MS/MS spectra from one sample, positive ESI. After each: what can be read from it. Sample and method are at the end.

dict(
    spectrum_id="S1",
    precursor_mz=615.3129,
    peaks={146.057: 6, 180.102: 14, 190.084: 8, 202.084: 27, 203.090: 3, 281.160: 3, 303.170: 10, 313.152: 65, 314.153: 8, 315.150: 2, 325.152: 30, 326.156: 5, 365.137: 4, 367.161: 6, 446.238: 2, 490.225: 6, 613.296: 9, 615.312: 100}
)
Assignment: Tentatively Urobilinogen, CCC1=C(C)C(Cc2[nH]c(Cc3[nH]c(CC4NC(=O)C(C)=C4CC)c(C)c3CCC(=O)O)c(CCC(=O)O)c2C)NC1=O (C33H44N4O6, [M+Na]+). Class: Tetrapyrroles and derivatives. (p = 0.53). Retention 279 s.
Possible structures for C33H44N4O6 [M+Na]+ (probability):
  Urobilinogen, CCC1=C(C)C(Cc2[nH]c(Cc3[nH]c(CC4NC(=O)C(C)=C4CC)c(C)c3CCC(=O)O)c(CCC(=O)O)c2C)NC1=O, p=53%
  CCC1=C(C)C(Cc2[nH]c(Cc3[nH]c(CC4NC(=O)C(CC)=C4C)c(C)c3CCC(=O)O)c(CCC(=O)O)c2C)NC1=O, p=16%
  other, p=31%
Annotated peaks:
  180.102 = C10H14NO2+
  615.312 = precursor

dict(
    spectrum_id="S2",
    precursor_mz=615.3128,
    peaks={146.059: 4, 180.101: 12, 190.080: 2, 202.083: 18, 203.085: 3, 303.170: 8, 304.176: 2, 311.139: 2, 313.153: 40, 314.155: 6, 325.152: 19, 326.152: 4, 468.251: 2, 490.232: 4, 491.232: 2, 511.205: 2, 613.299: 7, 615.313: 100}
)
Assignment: Tentatively Urobilinogen, CCC1=C(C)C(Cc2[nH]c(Cc3[nH]c(CC4NC(=O)C(C)=C4CC)c(C)c3CCC(=O)O)c(CCC(=O)O)c2C)NC1=O (C33H44N4O6, [M+Na]+). Class: Tetrapyrroles and derivatives. (p = 0.53). Retention 280 s.
Possible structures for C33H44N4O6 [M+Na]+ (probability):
  Urobilinogen, CCC1=C(C)C(Cc2[nH]c(Cc3[nH]c(CC4NC(=O)C(C)=C4CC)c(C)c3CCC(=O)O)c(CCC(=O)O)c2C)NC1=O, p=53%
  CCC1=C(C)C(Cc2[nH]c(Cc3[nH]c(CC4NC(=O)C(CC)=C4C)c(C)c3CCC(=O)O)c(CCC(=O)O)c2C)NC1=O, p=16%
  other, p=31%
Annotated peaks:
  511.205 = C30H32NaO6+
  615.313 = precursor

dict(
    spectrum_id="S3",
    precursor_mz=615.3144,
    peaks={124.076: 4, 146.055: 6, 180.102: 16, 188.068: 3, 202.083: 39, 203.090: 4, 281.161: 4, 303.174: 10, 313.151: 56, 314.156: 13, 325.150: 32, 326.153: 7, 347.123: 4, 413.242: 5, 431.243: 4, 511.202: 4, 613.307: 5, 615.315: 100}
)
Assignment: Tentatively Urobilinogen, CCC1=C(C)C(Cc2[nH]c(Cc3[nH]c(CC4NC(=O)C(C)=C4CC)c(C)c3CCC(=O)O)c(CCC(=O)O)c2C)NC1=O (C33H44N4O6, [M+Na]+). Class: Tetrapyrroles and derivatives. (p = 0.52). Retention 281 s.
Possible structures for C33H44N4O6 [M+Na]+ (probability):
  Urobilinogen, CCC1=C(C)C(Cc2[nH]c(Cc3[nH]c(CC4NC(=O)C(C)=C4CC)c(C)c3CCC(=O)O)c(CCC(=O)O)c2C)NC1=O, p=52%
  CCC1=C(C)C(Cc2[nH]c(Cc3[nH]c(CC4NC(=O)C(CC)=C4C)c(C)c3CCC(=O)O)c(CCC(=O)O)c2C)NC1=O, p=16%
  other, p=32%
Annotated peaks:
  124.076 = C7H10NO+
  180.102 = C10H14NO2+
  615.315 = precursor

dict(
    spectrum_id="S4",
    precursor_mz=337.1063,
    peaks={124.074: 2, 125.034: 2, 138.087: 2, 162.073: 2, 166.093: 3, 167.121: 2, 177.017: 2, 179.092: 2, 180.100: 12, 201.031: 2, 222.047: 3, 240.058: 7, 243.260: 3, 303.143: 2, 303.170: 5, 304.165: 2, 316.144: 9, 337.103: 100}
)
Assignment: The ion is C18H18NaO5+. Another ion of the same compound would help confirm this. Retention 284 s.

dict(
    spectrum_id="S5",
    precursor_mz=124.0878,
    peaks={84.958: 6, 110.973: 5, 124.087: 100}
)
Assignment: Best ion formula, uncertain: C6H10N3+. A better scan would help confirm this. Retention 287 s.

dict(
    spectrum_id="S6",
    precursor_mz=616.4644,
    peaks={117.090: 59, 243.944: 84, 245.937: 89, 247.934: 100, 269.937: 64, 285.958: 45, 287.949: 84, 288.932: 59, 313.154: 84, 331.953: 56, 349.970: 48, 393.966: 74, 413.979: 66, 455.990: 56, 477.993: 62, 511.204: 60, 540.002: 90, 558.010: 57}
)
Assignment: The ion is C30H66NO11+. A better scan would help confirm this. Some main peaks are unassigned, so the spectrum may be mixed. Retention 289 s.

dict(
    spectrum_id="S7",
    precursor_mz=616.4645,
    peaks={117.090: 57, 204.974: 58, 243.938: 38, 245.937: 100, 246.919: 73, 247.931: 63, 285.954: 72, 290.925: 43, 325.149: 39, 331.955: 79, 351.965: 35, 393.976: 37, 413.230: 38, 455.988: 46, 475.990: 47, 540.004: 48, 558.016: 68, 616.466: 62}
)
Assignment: Best ion formula, uncertain: C30H66NO11+. A better scan would help confirm this. Some main peaks are unassigned, so the spectrum may be mixed. Retention 290 s.

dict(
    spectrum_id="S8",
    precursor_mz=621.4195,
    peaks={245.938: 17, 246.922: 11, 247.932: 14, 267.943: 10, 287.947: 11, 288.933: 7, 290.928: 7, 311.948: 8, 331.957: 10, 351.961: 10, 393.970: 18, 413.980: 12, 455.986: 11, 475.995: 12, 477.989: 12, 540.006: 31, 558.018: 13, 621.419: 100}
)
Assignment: The ion is C30H62NaO11+. Another ion of the same compound would help confirm this. Some main peaks are unassigned, so the spectrum may be mixed. Retention 291 s.

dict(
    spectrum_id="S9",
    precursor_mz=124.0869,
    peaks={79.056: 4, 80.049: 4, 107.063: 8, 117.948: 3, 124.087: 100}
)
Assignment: Ion C6H10N3+, likely [M+H]+ of C6H9N3; structure open. Retention 294 s.

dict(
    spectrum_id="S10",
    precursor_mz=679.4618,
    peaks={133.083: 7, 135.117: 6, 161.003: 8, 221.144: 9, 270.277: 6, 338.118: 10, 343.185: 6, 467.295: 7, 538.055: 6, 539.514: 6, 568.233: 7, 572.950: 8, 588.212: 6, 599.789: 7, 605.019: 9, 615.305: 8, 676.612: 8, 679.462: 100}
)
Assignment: Best ion formula, uncertain: C33H68NaO12+. Another ion of the same compound would help confirm this. Retention 305 s.

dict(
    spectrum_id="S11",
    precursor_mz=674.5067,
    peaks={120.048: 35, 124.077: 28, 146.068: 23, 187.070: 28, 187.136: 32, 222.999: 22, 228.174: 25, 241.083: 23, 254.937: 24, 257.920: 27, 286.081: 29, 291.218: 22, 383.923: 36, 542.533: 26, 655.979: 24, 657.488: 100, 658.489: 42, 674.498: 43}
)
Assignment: Best ion formula, uncertain: C33H72NO12+. A better scan would help confirm this. Retention 306 s.

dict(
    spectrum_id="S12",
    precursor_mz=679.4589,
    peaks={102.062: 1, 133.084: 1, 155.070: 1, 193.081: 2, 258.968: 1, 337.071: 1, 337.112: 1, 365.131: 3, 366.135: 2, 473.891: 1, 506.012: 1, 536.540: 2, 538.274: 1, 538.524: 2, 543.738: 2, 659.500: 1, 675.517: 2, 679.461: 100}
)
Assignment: Best ion formula, uncertain: C33H68NaO12+. Another ion of the same compound would help confirm this. Retention 307 s.

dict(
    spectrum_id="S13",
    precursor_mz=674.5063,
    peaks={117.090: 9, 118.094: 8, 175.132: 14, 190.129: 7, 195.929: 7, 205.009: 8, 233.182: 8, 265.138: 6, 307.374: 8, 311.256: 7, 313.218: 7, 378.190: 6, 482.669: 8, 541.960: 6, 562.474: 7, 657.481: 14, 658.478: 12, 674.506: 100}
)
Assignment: Best ion formula, uncertain: C33H72NO12+. A better scan would help confirm this. Retention 308 s.

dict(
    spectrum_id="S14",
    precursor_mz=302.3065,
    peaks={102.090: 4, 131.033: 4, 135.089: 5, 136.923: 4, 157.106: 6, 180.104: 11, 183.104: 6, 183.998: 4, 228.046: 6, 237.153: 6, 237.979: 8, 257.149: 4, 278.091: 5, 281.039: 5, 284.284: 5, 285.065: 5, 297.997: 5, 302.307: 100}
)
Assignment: Best ion formula, uncertain: C18H40NO2+. A better scan would help confirm this. Retention 313 s.

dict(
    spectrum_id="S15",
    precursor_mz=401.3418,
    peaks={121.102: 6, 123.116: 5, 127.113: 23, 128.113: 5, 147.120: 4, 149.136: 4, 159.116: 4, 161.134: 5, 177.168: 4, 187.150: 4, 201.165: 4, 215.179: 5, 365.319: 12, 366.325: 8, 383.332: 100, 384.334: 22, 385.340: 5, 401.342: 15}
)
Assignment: [M+H]+ of C27H44O2; a weak lead is 24-oxocholesterol (LMST01010133), CC(C)C(=O)CCC(C)C1CCC2C3CC=C4CC(O)CCC4(C)C3CCC12C or something close to it. Class: Steroids and steroid derivatives. (p = 0.57). Retention 316 s.
Possible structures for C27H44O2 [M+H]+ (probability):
  24-oxocholesterol (LMST01010133), CC(C)C(=O)CCC(C)C1CCC2C3CC=C4CC(O)CCC4(C)C3CCC12C, p=27%
  other, p=73%
Annotated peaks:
  121.102 = C9H13+
  123.116 = C9H15+
  127.113 = C8H15O+
  159.116 = C12H15+
  161.134 = C12H17+
  201.165 = C15H21+
  215.179 = C16H23+
  365.319 = C27H41+ (loss of 2 H2O)
  383.332 = C27H43O+ (loss of H2O)
  401.342 = precursor

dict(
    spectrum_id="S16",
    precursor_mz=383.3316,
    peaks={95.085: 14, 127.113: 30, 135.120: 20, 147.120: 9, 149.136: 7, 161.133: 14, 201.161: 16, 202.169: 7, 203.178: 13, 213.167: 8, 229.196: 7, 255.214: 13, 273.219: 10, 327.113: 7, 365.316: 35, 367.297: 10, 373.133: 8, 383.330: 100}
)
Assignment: The ion is C27H43O+. Retention 317 s.

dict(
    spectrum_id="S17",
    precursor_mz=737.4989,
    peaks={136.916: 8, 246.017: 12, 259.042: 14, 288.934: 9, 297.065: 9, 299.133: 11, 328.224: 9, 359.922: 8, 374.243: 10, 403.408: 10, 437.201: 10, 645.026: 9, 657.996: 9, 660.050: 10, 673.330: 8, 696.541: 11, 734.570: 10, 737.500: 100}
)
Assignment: Best ion formula, uncertain: C36H74NaO13+. Another ion of the same compound would help confirm this. Retention 321 s.

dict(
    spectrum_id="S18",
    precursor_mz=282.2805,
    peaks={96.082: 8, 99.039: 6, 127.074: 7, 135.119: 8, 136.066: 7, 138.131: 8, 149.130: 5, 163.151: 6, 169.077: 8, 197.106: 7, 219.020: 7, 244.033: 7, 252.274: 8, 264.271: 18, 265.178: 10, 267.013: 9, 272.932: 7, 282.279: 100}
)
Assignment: The ion is C18H36NO+. A better scan would help confirm this. Retention 325 s.

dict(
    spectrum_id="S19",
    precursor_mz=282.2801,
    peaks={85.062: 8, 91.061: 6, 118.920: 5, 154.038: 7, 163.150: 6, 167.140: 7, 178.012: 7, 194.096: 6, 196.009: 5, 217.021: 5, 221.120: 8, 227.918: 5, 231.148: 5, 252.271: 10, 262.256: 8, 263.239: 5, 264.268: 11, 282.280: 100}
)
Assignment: Best ion formula, uncertain: C18H36NO+. Retention 325 s.

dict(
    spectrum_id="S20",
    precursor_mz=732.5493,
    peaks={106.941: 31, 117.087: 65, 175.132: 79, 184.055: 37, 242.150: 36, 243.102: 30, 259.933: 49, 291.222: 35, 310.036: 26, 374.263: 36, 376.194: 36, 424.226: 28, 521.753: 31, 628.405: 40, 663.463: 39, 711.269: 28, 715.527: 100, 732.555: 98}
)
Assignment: Best ion formula, uncertain: C36H78NO13+. A better scan would help confirm this. Retention 327 s.

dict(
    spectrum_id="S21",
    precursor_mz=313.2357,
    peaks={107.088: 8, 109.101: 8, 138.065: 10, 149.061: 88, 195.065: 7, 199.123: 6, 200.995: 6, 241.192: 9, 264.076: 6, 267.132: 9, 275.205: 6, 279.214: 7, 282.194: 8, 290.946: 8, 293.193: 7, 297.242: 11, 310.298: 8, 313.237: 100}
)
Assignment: Best ion formula, uncertain: C18H33O4+. A better scan would help confirm this. (p = 0.82). Retention 330 s.
Annotated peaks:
  109.101 = C8H13+
  149.061 = C9H9O2+
  313.237 = precursor

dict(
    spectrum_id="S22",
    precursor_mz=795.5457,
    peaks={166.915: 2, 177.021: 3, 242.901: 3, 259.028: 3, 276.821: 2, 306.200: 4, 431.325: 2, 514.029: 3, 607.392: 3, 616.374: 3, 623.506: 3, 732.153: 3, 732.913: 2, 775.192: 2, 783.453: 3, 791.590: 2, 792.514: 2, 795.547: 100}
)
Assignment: Best ion formula, uncertain: C39H80NaO14+. Another ion of the same compound would help confirm this. Retention 339 s.

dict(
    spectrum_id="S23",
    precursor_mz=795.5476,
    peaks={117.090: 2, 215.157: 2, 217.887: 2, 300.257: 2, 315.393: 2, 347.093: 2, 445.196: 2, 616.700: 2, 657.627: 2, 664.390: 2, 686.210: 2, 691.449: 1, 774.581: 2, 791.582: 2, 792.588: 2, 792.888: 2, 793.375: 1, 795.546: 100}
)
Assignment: Best ion formula, uncertain: C39H80NaO14+. Another ion of the same compound would help confirm this. Retention 340 s.

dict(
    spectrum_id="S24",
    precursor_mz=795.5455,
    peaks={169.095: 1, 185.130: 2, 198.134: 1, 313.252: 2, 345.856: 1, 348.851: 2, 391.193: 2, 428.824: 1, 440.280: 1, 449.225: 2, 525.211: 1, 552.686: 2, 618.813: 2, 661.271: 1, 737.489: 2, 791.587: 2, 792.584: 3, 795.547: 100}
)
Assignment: Best ion formula, uncertain: C43H81NaO9P+. Another ion of the same compound would help confirm this. Retention 341 s.

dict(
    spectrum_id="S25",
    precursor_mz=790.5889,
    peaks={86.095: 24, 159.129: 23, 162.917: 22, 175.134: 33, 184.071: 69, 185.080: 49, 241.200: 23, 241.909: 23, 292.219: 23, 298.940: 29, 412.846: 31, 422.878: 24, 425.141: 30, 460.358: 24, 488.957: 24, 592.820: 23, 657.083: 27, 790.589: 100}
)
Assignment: Best ion formula, uncertain: C43H85NO9P+. Another ion of the same compound would help confirm this. Retention 341 s.

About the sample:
Organism or sample type: Homo sapiens
Acquired on: impact
Preparation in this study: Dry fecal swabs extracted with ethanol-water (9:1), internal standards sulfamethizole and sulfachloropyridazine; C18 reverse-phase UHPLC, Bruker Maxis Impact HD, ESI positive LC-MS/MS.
Material: feces
Clinical group: healthy
Extract: ethanol-water (9:1)
Method: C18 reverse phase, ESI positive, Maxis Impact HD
Time: day 2
Project: Malawi Legume Study
